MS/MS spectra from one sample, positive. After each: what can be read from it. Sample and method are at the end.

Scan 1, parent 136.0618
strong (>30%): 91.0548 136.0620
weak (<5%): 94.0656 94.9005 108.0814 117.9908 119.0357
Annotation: Ion formula C5H6N5+; adduct and structure open. Observed at 3.1 min.

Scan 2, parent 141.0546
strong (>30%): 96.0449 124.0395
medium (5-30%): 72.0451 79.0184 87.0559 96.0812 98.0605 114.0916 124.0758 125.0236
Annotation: C7H9O3+; most likely C7H8O3 as [M+H]+. No structure assigned. Much of the strong signal is not assigned to this ion. Observed at 3.4 min.

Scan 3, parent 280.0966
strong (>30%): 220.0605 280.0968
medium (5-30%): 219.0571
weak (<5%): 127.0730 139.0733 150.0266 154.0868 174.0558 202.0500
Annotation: Likely calcium adduct ion: CaC11H18N3O3+. Confidence 0.67. Observed at 3.2 min.

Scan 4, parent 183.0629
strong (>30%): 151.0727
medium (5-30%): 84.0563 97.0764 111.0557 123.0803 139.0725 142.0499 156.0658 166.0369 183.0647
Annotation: By mass alone: 142.0499 C6H8NO3+, 111.0557 C5H7N2O+, 84.0563 C3H6N3+. Formula: undetermined. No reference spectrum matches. Observed at 3.3 min.

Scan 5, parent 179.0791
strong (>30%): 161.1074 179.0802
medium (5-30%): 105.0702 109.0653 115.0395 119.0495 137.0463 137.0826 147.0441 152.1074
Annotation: Ion formula C7H12N2NaO2+; adduct and structure open. Another ion of the same compound would help confirm this. Observed at 3.1 min.

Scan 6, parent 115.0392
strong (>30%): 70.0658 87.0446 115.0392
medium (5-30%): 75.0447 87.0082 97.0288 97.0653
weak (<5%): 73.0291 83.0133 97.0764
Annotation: Mass differences fit CO to 87.0446, C2H4 to 87.0082. By mass alone: 97.0288 C5H5O2+, 87.0446 C4H7O2+, 87.0082 C3H3O3+, 75.0447 C3H7O2+. Formula: undetermined. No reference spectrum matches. Observed at 3.3 min.

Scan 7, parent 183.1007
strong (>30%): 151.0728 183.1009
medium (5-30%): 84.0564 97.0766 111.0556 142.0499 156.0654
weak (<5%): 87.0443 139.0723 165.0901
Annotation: By mass alone: 111.0556 C5H7N2O+. Formula: undetermined. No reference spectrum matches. Observed at 3.2 min.

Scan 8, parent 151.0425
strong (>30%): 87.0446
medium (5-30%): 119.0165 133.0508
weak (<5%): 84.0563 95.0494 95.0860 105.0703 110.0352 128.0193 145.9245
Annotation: Ion formula probably C5H11O3S+. Confidence 0.63. Observed at 3.3 min.
Peak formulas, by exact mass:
87.0446 = C4H7O2+ (CH4OS lost)
119.0165 = C4H7O2S+ (CH4O lost)

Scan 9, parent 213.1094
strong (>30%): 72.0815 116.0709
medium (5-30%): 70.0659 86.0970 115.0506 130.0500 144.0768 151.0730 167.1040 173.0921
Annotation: C7H13N6O2+; most likely C7H12N6O2 as [M+H]+. No structure assigned. Class: Carboxylic acids and derivatives. A better scan would help confirm this. Confidence 0.93. Observed at 3.6 min.
Candidates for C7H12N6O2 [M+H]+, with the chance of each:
CCC(Nc1nc(N)nc(N)n1)C(=O)O (in silico) (14%)
CC(C)(Nc1nc(N)nc(N)n1)C(=O)O (in silico) (3%)
something else (83%)
Peak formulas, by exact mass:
70.0659 = C4H8N+
72.0815 = C4H10N+
115.0506 = C4H7N2O2+ (C3H6N4 lost)
144.0768 = C5H10N3O2+ (C2H3N3 lost)
167.1040 = C6H11N6+ (CH2O2 lost)

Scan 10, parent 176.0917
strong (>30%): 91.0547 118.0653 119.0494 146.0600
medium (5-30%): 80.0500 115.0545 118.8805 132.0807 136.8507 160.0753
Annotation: Ion formula probably C7H14NO4+. Much of the strong signal is not assigned to this ion. Observed at 3.5 min.

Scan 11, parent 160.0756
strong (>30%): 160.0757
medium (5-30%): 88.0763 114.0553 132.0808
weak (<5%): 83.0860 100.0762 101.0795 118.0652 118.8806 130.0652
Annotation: C10H10NO+; most likely C10H9NO as [M+H]+. No structure assigned. Observed at 3.3 min.

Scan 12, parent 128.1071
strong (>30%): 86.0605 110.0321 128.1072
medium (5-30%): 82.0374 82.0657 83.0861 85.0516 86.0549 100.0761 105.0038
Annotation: Ion formula probably C7H14NO+. Observed at 3.2 min.

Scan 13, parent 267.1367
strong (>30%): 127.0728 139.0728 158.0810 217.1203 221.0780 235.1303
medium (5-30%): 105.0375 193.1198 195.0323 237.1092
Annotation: Formula: undetermined. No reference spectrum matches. Observed at 3.4 min.

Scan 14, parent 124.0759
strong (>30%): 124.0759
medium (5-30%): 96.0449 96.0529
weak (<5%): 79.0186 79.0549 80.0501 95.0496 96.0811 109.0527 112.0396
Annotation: Ion formula C7H10NO+; adduct and structure open. Confidence 0.99. Observed at 3.5 min.
Peak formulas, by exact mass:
79.0186 = C5H3O+ (C2H7N lost)
79.0549 = C6H7+ (CH3NO lost)
80.0501 = C5H6N+ (C2H4O lost)
95.0496 = C6H7O+ (CH3N lost)
96.0449 = C5H6NO+ (C2H4 lost)
96.0811 = C6H10N+ (CO lost)
124.0759 = C7H10NO+ precursor

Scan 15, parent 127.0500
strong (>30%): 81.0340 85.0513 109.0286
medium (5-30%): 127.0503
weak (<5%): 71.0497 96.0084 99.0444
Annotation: C5H7N2O2+; most likely C5H6N2O2 as [M+H]+. No structure assigned. Observed at 3.4 min.

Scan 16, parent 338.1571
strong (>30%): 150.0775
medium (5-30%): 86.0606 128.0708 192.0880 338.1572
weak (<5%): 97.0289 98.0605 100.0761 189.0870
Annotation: C13H20N7O4+; most likely C13H19N7O4 as [M+H]+. No structure assigned. Class: Purine nucleosides. Confidence 0.82. Observed at 3.2 min.
Peak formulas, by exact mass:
86.0606 = C4H8NO+
128.0708 = C6H10NO2+
192.0880 = C8H10N5O+
338.1572 = C13H20N7O4+ precursor

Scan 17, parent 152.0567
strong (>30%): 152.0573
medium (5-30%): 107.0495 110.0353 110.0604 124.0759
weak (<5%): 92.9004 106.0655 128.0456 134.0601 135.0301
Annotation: Ion formula C5H6N5O+; adduct and structure open. Observed at 3.0 min.

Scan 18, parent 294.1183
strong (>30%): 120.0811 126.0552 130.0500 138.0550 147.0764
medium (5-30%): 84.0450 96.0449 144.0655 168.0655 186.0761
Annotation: [M+H]+ of C11H19NO8; probably N-Acetylmuramic Acid, CC(=O)NC1C(O)OC(CO)C(O)C1OC(C)C(=O)O or a near isomer. Class: Organooxygen compounds. Confidence 0.84. Observed at 3.0 min.
Candidates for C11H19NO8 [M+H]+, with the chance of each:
N-Acetylmuramic Acid, CC(=O)NC1C(O)OC(CO)C(O)C1OC(C)C(=O)O (60%)
something else (40%)
Peak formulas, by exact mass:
84.0450 = C4H6NO+
96.0449 = C5H6NO+
120.0811 = C8H10N+
126.0552 = C6H8NO2+
130.0500 = C5H8NO3+
138.0550 = C7H8NO2+
144.0655 = C6H10NO3+
168.0655 = C8H10NO3+
186.0761 = C8H12NO4+

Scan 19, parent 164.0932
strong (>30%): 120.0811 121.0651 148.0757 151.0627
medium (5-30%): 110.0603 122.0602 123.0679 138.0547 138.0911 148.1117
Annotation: By mass alone: 148.0757 C9H10NO+, 122.0602 C7H8NO+, 121.0651 C8H9O+, 120.0811 C8H10N+, 110.0603 C6H8NO+. Formula: undetermined. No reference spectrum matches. Observed at 3.1 min.

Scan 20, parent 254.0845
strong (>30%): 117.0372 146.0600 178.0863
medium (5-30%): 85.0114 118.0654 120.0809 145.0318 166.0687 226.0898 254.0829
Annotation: Ion formula probably C12H16NO3S+. Confidence 0.68. Observed at 3.3 min.
Peak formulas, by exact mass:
85.0114 = C4H5S+
117.0372 = C5H9OS+
118.0654 = C8H8N+
120.0809 = C8H10N+
145.0318 = C6H9O2S+
146.0600 = C9H8NO+
166.0687 = C9H12NS+ (C3H4O3 lost)
178.0863 = C10H12NO2+ (C2H4OS lost)
226.0898 = C11H16NO2S+ (CO lost)
254.0829 = C12H16NO3S+ precursor

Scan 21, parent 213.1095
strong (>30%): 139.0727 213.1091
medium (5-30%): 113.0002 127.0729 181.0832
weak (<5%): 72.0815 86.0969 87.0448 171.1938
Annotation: C7H13N6O2+; most likely C7H12N6O2 as [M+H]+. No structure assigned. Confidence 0.85. Observed at 3.2 min.
Candidates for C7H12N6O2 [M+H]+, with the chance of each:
COC(=O)CCNc1nc(N)nc(N)n1 (in silico) (14%)
COCCC(=O)Nc1nc(N)nc(N)n1 (in silico) (3%)
something else (83%)
Peak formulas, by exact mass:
181.0832 = C6H9N6O+ (CH4O lost)
213.1091 = C7H13N6O2+ precursor

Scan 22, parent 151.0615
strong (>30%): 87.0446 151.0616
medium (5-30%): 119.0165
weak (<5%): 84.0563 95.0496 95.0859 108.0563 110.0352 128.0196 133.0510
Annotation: Ion formula probably C6H7N4O+. A better scan would help confirm this. Observed at 3.3 min.

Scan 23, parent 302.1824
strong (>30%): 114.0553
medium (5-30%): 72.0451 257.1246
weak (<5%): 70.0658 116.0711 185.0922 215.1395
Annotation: Mass differences fit C2H7N to 257.1246. By mass alone: 114.0553 C5H8NO2+. Formula: undetermined. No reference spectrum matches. Observed at 3.5 min.

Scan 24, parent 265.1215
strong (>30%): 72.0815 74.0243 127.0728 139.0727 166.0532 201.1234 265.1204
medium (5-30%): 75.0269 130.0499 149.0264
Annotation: [M+H]+ of C10H20N2O4S; a weak lead is CC(C)C(N)C(=O)NC(CC[S+](C)[O-])C(=O)O or something close to it. Class: Carboxylic acids and derivatives. A better scan would help confirm this. Confidence 0.57. Observed at 3.4 min.
Candidates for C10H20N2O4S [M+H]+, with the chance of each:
CC(C)C(N)C(=O)NC(CC[S+](C)[O-])C(=O)O (57%)
something else (43%)
Peak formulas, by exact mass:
72.0815 = C4H10N+
74.0243 = C2H4NO2+
130.0499 = C5H8NO3+
139.0727 = C3H11N2O4+
149.0264 = C5H9O3S+
166.0532 = C5H12NO3S+ (C5H9NO lost)
201.1234 = C9H17N2O3+ (CH4OS lost)
265.1204 = C10H21N2O4S+ precursor

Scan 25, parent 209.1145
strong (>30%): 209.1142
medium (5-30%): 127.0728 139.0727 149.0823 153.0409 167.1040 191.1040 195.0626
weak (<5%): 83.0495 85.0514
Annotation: Ion formula probably C8H13N6O+. Confidence 0.53. Observed at 3.4 min.
Peak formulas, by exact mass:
149.0823 = C7H9N4+ (CH4N2O lost)
167.1040 = C6H11N6+ (C2H2O lost)
191.1040 = C8H11N6+ (H2O lost)
209.1142 = C8H13N6O+ precursor

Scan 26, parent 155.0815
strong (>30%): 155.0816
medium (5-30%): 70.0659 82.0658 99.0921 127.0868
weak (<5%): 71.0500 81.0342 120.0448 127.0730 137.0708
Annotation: [M+H]+ of C7H10N2O2; probably Cyclo-prolylglycine, O=C1NCC(=O)N2CCCC12 or a near isomer. Class: Carboxylic acids and derivatives. Confidence 0.89. Observed at 3.1 min.
Candidates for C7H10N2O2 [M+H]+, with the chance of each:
Cyclo-prolylglycine, O=C1NCC(=O)N2CCCC12 (89%)
something else (11%)
Peak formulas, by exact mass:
70.0659 = C4H8N+ (C3H3NO2 lost)
71.0500 = C4H7O+ (C3H4N2O lost)
81.0342 = C5H5O+ (C2H6N2O lost)
82.0658 = C5H8N+ (C2H3NO2 lost)
99.0921 = C5H11N2+ (C2O2 lost)
120.0448 = C7H6NO+ (H2O + NH3 lost)
127.0868 = C6H11N2O+ (CO lost)
137.0708 = C7H9N2O+ (H2O lost)
155.0816 = C7H11N2O2+ precursor

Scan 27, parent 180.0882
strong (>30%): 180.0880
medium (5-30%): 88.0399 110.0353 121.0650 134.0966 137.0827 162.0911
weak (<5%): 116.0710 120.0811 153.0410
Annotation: Ion formula probably C7H10N5O+. This spectrum alone may not be enough to confirm it. Observed at 3.1 min.

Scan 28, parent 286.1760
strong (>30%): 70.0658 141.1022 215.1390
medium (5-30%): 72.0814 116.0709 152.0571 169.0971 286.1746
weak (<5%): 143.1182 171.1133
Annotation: [M+H]+ of C13H23N3O4; a weak lead is Ala-Pro-Val, CC(N)C(=O)N1CCCC1C(=O)NC(C(=O)O)C(C)C or something close to it. Class: Carboxylic acids and derivatives. Confidence 0.65. Observed at 3.4 min.
Candidates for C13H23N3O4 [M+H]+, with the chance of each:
Ala-Pro-Val, CC(N)C(=O)N1CCCC1C(=O)NC(C(=O)O)C(C)C (65%)
something else (35%)
Peak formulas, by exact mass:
70.0658 = C4H8N+
72.0814 = C4H10N+
116.0709 = C5H10NO2+
141.1022 = C7H13N2O+
169.0971 = C8H13N2O2+
215.1390 = C10H19N2O3+ (C3H5NO lost)
286.1746 = C13H24N3O4+ precursor

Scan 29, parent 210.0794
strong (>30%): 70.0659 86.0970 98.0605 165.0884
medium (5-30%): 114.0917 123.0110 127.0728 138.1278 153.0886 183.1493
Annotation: Ion formula probably C7H16NO4S+. Confidence 0.53. Observed at 3.6 min.
Candidates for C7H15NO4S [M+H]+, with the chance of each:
3[N-Morpholino]propane sulfonic acid, O=S(=O)(O)CCCN1CCOCC1 (18%)
something else (82%)
Peak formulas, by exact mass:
70.0659 = C4H8N+
86.0970 = C5H12N+
98.0605 = C5H8NO+
114.0917 = C6H12NO+ (CH4O3S lost)
123.0110 = C3H7O3S+ (C4H9NO lost)

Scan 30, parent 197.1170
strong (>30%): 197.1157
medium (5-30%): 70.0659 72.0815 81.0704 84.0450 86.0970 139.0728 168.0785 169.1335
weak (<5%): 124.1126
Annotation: By mass alone: 124.1126 C8H14N+, 86.0970 C5H12N+, 81.0704 C6H9+. Formula: undetermined. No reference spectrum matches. Observed at 3.5 min.

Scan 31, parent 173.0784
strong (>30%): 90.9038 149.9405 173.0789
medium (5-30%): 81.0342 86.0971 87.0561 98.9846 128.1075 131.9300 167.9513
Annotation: Formula: undetermined. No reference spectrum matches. Observed at 3.2 min.

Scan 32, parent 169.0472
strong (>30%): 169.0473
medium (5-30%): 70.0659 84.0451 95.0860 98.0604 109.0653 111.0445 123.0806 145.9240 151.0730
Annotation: Formula: undetermined. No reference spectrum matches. Observed at 3.0 min.

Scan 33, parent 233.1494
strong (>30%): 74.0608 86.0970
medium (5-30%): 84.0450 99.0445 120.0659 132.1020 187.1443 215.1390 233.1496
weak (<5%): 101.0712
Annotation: C10H21N2O4+; most likely C10H20N2O4 as [M+H]+. No structure assigned. Class: Carboxylic acids and derivatives. Confidence 0.96. Observed at 3.2 min.
Candidates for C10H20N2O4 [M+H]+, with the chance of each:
Threonylleucine, CC(C)CC(NC(=O)C(N)C(C)O)C(=O)O (30%)
Thr-Ile, CCC(C)C(NC(=O)C(N)C(C)O)C(=O)O (10%)
something else (60%)
Peak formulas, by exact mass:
74.0608 = C3H8NO+
84.0450 = C4H6NO+
86.0970 = C5H12N+
99.0445 = C5H7O2+
101.0712 = C4H9N2O+
120.0659 = C4H10NO3+
132.1020 = C6H14NO2+
187.1443 = C9H19N2O2+ (CH2O2 lost)
215.1390 = C10H19N2O3+ (H2O lost)
233.1496 = C10H21N2O4+ precursor

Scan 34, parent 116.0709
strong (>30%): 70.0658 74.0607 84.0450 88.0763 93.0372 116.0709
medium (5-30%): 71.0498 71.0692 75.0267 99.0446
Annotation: C5H10NO2+; most likely C5H9NO2 as [M+H]+. No structure assigned. Confidence 0.86. Observed at 3.1 min.
Peak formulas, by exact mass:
70.0658 = C4H8N+ (CH2O2 lost)
71.0498 = C4H7O+ (CH3NO lost)
74.0607 = C3H8NO+ (C2H2O lost)
84.0450 = C4H6NO+ (CH4O lost)
88.0763 = C4H10NO+ (CO lost)
99.0446 = C5H7O2+ (NH3 lost)
116.0709 = C5H10NO2+ precursor

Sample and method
Source given for the study: Streptomyces
Instrument: Q Exactive
Study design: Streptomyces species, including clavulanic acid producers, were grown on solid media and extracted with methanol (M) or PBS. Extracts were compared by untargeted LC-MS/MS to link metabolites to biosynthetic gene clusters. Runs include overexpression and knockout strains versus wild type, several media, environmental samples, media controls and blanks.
Extract: methanol
Dataset: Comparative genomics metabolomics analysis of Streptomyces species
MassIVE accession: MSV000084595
